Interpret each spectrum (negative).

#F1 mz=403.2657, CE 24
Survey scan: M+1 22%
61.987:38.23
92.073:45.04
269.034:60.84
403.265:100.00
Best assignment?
Composition C28H35O2-; not identified further. May be an in-source fragment. Much of the strong signal is not assigned to this ion. Elutes at 13.6 min.

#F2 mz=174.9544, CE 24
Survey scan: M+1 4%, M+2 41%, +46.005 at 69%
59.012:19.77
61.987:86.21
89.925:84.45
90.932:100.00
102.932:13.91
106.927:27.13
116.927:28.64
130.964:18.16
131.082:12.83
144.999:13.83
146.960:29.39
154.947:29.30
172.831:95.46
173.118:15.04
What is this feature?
Reads as inorganic or metal-containing ion. (p = 0.80). Elutes at 13.6 min.

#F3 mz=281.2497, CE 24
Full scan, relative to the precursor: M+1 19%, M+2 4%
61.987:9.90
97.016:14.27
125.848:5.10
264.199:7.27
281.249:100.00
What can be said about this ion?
Composition C18H33O2-; not identified further. May be an in-source fragment. Elutes at 13.6 min.

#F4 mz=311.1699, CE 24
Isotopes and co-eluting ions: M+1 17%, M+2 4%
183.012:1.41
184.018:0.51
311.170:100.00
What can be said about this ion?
[M-H]- of C17H28O3S; a weak lead is 4-undecan-2-ylbenzenesulfonic acid, CCCCCCCCCC(C)c1ccc(S(=O)(=O)O)cc1 or something close to it. Likely class: Benzene and substituted derivatives. (p = 0.52). Elutes at 13.6 min.
Peaks:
311.170 C17H27O3S- (precursor)
183.012 C8H7O3S-
Ranked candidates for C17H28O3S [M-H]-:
4-undecan-2-ylbenzenesulfonic acid, CCCCCCCCCC(C)c1ccc(S(=O)(=O)O)cc1 16%
4-undecan-3-ylbenzenesulfonic acid, CCCCCCCCC(CC)c1ccc(S(=O)(=O)O)cc1 5%
C11-LAS, CCCCCCC(CCCC)c1ccc(S(=O)(=O)O)cc1 4%
not listed 75%

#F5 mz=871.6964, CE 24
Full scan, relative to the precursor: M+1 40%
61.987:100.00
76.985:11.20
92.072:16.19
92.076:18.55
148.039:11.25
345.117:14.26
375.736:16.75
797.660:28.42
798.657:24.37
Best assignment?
Composition C49H96N2O8P-; not identified further. This scan alone may not settle the call. Elutes at 13.7 min.

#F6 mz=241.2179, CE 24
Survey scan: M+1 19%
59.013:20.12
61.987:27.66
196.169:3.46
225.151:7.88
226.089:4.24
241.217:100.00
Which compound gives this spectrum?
Composition C15H29O2-; not identified further. May be an in-source fragment. Elutes at 13.7 min.

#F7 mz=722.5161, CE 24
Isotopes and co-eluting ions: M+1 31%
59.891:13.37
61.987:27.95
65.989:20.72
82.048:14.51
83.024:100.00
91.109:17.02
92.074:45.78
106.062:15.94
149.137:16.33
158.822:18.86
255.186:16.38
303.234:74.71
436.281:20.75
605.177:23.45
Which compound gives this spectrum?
Ion formula probably C41H73NO7P-. Elutes at 13.7 min.

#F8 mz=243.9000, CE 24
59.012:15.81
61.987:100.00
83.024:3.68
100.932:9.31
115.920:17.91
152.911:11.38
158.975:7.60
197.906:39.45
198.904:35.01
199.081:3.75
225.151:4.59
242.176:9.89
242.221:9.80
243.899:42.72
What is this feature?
Reads as inorganic or metal-containing ion. (p = 0.80). Elutes at 13.7 min.

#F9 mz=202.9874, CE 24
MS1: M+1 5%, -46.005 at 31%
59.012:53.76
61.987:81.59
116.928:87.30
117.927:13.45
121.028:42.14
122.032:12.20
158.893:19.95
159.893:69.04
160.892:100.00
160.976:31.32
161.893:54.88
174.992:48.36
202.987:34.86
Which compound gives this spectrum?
Reads as inorganic or metal-containing ion. This scan alone may not settle the call. (p = 0.78). Elutes at 13.7 min.

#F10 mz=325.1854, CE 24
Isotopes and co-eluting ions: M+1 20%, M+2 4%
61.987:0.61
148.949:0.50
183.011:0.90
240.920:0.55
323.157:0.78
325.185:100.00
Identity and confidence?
Composition C18H29O3S-; not identified further. This scan alone may not settle the call. Elutes at 13.7 min.

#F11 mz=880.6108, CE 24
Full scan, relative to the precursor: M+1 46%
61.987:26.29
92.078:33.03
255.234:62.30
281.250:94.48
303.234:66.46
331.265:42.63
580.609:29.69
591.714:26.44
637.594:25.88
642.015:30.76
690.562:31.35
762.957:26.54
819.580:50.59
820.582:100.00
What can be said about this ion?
Composition C49H87NO10P-; not identified further. Likely class: Glycerophospholipids. (p = 1.00). Elutes at 13.7 min.
Peaks:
819.580 C47H82NO8P-•
690.562 C42H77NO4P-
637.594 C44H77O2-
331.265 C22H35O2-
303.234 C20H31O2-
281.250 C18H33O2-
255.234 C16H31O2-

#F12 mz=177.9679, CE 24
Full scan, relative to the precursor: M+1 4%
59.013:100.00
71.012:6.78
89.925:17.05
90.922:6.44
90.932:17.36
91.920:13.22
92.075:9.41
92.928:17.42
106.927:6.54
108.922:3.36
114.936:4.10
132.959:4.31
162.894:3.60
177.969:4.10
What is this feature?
Reads as inorganic or metal-containing ion. (p = 0.80). Elutes at 13.7 min.

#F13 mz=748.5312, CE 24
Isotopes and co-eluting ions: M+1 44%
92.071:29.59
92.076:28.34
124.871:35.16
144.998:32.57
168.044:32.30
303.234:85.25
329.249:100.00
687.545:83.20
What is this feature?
Likely the lipid PE O-38:6 (C43H76NO7P, [M-H]-). (p = 0.85). Elutes at 13.7 min.
Peaks:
329.249 C22H33O2-
303.234 C20H31O2-
168.044 C4H11NO4P-

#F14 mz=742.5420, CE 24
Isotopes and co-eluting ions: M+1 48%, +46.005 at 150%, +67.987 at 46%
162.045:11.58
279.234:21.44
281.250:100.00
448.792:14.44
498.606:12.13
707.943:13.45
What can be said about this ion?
Likely formula C41H78NO8P ([M-H]-, ion C41H77NO8P-). Likely class: Glycerophospholipids. (p = 0.96). Elutes at 13.8 min.
Peaks:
281.250 C18H33O2-
279.234 C18H31O2-

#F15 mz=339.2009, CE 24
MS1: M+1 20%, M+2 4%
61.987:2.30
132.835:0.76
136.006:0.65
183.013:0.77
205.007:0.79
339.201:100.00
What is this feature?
Ion formula probably C19H31O3S-. This scan alone may not settle the call. Elutes at 13.8 min.

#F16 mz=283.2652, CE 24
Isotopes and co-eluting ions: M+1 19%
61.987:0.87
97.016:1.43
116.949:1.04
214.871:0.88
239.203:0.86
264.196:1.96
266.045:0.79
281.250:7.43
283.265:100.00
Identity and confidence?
Composition C18H35O2-; not identified further. May be an in-source fragment. Elutes at 13.8 min.

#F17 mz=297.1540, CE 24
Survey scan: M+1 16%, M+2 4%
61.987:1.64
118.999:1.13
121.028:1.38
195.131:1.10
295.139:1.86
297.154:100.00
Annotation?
Composition C16H25O3S-; not identified further. This scan alone may not settle the call. Elutes at 13.8 min.

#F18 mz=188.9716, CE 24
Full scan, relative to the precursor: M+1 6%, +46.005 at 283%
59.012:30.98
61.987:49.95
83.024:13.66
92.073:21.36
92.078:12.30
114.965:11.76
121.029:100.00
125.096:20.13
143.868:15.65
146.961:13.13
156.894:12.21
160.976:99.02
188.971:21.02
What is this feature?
Neutral losses: CO to 160.976, C2H2O to 146.961. Elutes at 13.8 min.

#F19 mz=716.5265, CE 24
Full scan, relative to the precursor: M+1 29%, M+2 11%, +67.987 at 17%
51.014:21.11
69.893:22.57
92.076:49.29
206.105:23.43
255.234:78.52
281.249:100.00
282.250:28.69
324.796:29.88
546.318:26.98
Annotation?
Likely the lipid PE 34:1 (C39H76NO8P, [M-H]-). (p = 0.82). Elutes at 13.8 min.
Peaks:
281.249 C18H33O2-
255.234 C16H31O2-

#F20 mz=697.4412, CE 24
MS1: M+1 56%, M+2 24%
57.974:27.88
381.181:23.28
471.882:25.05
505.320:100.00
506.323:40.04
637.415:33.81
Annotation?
Unassigned. Elutes at 13.8 min.

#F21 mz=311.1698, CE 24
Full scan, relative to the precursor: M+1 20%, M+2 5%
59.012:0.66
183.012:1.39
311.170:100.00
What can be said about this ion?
Likely formula C17H28O3S ([M-H]-, ion C17H27O3S-). Likely class: Benzene and substituted derivatives. This scan alone may not settle the call. (p = 0.91). Elutes at 13.8 min.
Peaks:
311.170 C17H27O3S- (precursor)
183.012 C8H7O3S-

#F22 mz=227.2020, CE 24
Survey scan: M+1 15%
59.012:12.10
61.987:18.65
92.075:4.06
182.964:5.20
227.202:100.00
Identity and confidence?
Composition C14H27O2-; not identified further. May be an in-source fragment. Elutes at 13.8 min.

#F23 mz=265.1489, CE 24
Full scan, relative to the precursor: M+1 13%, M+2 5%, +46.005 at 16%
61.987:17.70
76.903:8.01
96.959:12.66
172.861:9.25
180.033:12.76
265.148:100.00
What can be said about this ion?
Composition C12H25O4S-; not identified further. This scan alone may not settle the call. Elutes at 13.8 min.

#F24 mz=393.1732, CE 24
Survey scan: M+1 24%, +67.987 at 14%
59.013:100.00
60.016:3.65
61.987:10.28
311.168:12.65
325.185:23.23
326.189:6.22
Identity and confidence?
Ion formula probably C19H30NaO5S-. This ion alone may not settle the call. Elutes at 13.8 min.

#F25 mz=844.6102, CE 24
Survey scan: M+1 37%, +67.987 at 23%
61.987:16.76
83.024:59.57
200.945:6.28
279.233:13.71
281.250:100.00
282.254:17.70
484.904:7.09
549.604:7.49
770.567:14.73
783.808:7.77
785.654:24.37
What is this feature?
Composition C46H87NO10P-; not identified further. Elutes at 13.9 min.

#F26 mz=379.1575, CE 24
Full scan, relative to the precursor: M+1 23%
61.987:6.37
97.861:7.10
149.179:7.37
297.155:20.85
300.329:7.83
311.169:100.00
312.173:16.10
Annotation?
Ion formula probably C18H28NaO5S-. This ion alone may not settle the call. (p = 0.73). Elutes at 13.9 min.
Peaks:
311.169 C17H27O3S-

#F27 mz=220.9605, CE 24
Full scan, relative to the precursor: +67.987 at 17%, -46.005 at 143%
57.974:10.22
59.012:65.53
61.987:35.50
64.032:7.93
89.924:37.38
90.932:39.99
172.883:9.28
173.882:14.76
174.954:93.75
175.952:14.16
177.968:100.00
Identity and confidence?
Reads as inorganic or metal-containing ion. (p = 0.80). Elutes at 13.9 min.

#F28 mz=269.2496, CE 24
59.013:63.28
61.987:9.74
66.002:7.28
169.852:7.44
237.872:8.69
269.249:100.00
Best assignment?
Ion formula probably C17H33O2-. The spectrum may be mixed. Elutes at 13.9 min.

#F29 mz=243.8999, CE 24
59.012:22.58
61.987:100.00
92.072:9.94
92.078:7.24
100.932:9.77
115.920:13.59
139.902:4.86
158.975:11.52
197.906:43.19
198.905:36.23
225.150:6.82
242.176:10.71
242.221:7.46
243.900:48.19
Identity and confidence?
Reads as inorganic or metal-containing ion. (p = 0.80). Elutes at 13.9 min.

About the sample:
Source: Homo sapiens
MS platform: Thermo Q Exactive Orbitrap
Material: cultured cells
Strain: mobilized peripheral blood CD34+ cells
Run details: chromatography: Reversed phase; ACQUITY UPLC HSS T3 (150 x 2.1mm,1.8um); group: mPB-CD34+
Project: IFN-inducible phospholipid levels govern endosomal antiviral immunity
